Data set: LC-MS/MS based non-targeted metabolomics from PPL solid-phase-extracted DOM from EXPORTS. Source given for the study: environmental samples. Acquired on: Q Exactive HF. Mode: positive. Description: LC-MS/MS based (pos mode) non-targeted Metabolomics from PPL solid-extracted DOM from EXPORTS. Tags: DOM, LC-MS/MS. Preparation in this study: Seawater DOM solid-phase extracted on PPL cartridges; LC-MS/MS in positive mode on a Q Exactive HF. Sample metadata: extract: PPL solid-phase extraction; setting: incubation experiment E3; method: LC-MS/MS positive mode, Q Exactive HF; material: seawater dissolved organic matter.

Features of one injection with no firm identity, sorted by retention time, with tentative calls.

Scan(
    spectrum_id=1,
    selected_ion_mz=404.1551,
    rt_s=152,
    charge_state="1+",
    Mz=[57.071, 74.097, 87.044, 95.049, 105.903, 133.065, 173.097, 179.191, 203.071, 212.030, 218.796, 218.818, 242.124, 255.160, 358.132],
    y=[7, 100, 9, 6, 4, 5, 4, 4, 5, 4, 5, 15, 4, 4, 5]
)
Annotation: Candidate ion formulas, none certain: C17H26NO10+ 0.76. If C17H26NO10+: assigned ions: 255.160 C14H23O4+, 242.124 C8H20NO7+, 203.071 C12H11O3+, 173.097 C12H13O+, 133.065 C9H9O+, 95.049 C6H7O+, 87.044 C4H7O2+, 57.071 C4H9+. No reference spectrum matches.

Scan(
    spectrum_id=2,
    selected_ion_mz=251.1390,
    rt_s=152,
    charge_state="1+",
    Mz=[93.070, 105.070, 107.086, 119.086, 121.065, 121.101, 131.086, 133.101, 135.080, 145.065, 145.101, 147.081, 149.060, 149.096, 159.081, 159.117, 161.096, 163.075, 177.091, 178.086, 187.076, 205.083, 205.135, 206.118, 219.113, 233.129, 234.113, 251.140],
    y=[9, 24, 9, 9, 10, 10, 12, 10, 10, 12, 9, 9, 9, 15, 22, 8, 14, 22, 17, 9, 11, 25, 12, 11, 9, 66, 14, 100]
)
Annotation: Tentatively Heptabarb, CCC1(C2=CCCCCC2)C(=O)NC(=O)NC1=O (C13H18N2O3, [M+H]+). Estimated probability 0.65.
Peaks: 93.070 C7H9+; 105.070 C8H9+; 107.086 C8H11+; 119.086 C9H11+; 121.065 C8H9O+; 121.101 C9H13+; 131.086 C10H11+; 133.101 C10H13+; 135.080 C9H11O+; 145.065 C10H9O+; 145.101 C11H13+; 147.081 C10H11O+; 149.060 C9H9O2+; 149.096 C10H13O+; 159.081 C11H11O+ (C2H8N2O2 lost); 159.117 C12H15+ (CH4N2O3 lost); 161.096 C11H13O+ (C2H6N2O2 lost); 163.075 C10H11O2+ (C3H8N2O lost); 177.091 C11H13O2+ (C2H6N2O lost); 178.086 C10H12NO2+ (C3H7NO lost); 187.076 C12H11O2+ (CH8N2O lost); 205.135 C12H17N2O+ (CH2O2 lost); 206.118 C12H16NO2+ (CH3NO lost); 219.113 C12H15N2O2+ (CH4O lost); 233.129 C13H17N2O2+ (H2O lost); 234.113 C13H16NO3+ (NH3 lost); 251.140 C13H19N2O3+ precursor
Possible structures for C13H18N2O3 [M+H]+ (probability): Heptabarb, CCC1(C2=CCCCCC2)C(=O)NC(=O)NC1=O 0.65; CC12CCC(C(=CC(=O)NC(N)=O)C1=O)C2(C)C 0.04; not listed 0.31

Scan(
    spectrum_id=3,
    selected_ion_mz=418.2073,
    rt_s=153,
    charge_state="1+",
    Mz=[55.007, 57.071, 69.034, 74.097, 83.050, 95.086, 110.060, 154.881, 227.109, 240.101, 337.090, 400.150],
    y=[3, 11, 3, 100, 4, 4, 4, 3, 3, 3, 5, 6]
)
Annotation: By mass alone: 74.097 C4H12N+. Candidate ion formulas, none certain: C19H32NO9+ 0.46. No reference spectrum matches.

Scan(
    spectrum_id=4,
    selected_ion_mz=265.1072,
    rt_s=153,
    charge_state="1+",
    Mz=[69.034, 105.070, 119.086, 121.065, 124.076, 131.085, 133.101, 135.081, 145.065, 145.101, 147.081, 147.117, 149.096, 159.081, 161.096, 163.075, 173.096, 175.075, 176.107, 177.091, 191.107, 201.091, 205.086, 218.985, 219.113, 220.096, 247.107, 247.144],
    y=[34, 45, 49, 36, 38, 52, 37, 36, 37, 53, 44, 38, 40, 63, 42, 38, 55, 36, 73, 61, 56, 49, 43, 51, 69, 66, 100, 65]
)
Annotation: Composition C14H17O5+; not identified further. Estimated probability 0.95.
Peaks: 69.034 C4H5O+; 105.070 C8H9+; 119.086 C9H11+; 121.065 C8H9O+; 131.085 C10H11+; 133.101 C10H13+; 135.081 C9H11O+; 145.065 C10H9O+; 145.101 C11H13+; 147.081 C10H11O+; 147.117 C11H15+; 149.096 C10H13O+; 159.081 C11H11O+; 161.096 C11H13O+; 163.075 C10H11O2+; 173.096 C12H13O+ (C2H4O4 lost); 175.075 C11H11O2+ (C3H6O3 lost); 177.091 C11H13O2+ (C3H4O3 lost); 191.107 C12H15O2+ (C2H2O3 lost); 201.091 C13H13O2+ (CH2O2 + H2O lost); 205.086 C12H13O3+ (C2H4O2 lost)

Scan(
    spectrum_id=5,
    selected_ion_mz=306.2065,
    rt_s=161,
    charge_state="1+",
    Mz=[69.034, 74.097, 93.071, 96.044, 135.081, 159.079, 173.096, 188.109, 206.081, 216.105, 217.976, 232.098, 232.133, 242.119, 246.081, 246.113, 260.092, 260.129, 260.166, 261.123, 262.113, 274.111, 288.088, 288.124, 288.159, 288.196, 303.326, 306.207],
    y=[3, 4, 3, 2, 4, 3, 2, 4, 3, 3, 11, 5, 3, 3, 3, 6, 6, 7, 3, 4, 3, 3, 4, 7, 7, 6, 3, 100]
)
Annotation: C18H28NO3+; most likely C18H27NO3 as [M+H]+. No structure assigned.

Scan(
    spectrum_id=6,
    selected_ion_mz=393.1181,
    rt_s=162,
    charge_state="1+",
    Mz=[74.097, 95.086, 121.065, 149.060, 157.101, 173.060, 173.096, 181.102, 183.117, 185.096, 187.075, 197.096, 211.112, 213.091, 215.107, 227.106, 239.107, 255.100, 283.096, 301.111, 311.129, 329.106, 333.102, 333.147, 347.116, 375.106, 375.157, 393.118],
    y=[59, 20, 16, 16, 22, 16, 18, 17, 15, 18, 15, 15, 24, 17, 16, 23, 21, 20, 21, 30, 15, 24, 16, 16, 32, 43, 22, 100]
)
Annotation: Ion formula probably C19H21O9+. Estimated probability 0.60.
Peaks: 95.086 C7H11+; 121.065 C8H9O+; 149.060 C9H9O2+; 157.101 C12H13+; 173.060 C11H9O2+; 173.096 C12H13O+; 181.102 C14H13+; 183.117 C14H15+; 185.096 C13H13O+; 187.075 C12H11O2+; 197.096 C14H13O+; 211.112 C15H15O+; 213.091 C14H13O2+; 215.107 C14H15O2+; 227.106 C15H15O2+; 239.107 C16H15O2+; 283.096 C17H15O4+; 393.118 C19H21O9+ precursor

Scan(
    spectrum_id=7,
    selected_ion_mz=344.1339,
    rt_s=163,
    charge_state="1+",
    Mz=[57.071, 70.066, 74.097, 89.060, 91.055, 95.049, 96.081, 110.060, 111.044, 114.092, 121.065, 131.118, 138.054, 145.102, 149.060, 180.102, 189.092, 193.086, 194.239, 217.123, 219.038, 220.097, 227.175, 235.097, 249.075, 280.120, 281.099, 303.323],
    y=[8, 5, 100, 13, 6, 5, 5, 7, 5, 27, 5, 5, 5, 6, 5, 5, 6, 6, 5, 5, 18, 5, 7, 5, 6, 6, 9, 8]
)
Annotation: Ion formula probably C15H22NO8+. Estimated probability 0.87.
Peaks: 57.071 C4H9+; 70.066 C4H8N+; 74.097 C4H12N+; 89.060 C4H9O2+; 91.055 C7H7+; 95.049 C6H7O+; 96.081 C6H10N+; 110.060 C6H8NO+; 111.044 C6H7O2+; 114.092 C6H12NO+; 121.065 C8H9O+; 138.054 C7H8NO2+; 145.102 C11H13+; 149.060 C9H9O2+; 180.102 C10H14NO2+; 189.092 C12H13O2+; 193.086 C11H13O3+; 217.123 C14H17O2+; 219.038 C7H9NO7+•; 220.097 C12H14NO3+; 235.097 C13H15O4+

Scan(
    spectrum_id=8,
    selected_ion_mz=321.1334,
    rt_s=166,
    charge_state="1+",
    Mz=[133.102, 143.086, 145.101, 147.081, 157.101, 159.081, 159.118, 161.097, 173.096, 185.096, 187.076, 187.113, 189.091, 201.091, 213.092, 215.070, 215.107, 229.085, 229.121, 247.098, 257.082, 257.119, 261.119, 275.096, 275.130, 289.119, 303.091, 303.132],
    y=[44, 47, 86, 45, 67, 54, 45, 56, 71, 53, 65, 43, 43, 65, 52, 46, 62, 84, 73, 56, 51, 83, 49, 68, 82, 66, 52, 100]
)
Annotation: Composition C17H21O6+; not identified further. Estimated probability 0.99.
Peaks: 133.102 C10H13+; 143.086 C11H11+; 145.101 C11H13+; 147.081 C10H11O+; 157.101 C12H13+; 159.081 C11H11O+; 159.118 C12H15+; 161.097 C11H13O+; 173.096 C12H13O+; 185.096 C13H13O+; 187.076 C12H11O2+; 187.113 C13H15O+; 189.091 C12H13O2+; 201.091 C13H13O2+; 213.092 C14H13O2+; 215.070 C13H11O3+; 215.107 C14H15O2+; 247.098 C14H15O4+ (C3H6O2 lost); 257.082 C15H13O4+ (C2H8O2 lost)
Possible structures for C17H20O6 [M+H]+ (probability): PR toxin, CC(=O)OC1C2OC2C2=CC(=O)C3(CC2(C)C1C)OC3(C)C=O 0.34; not listed 0.66
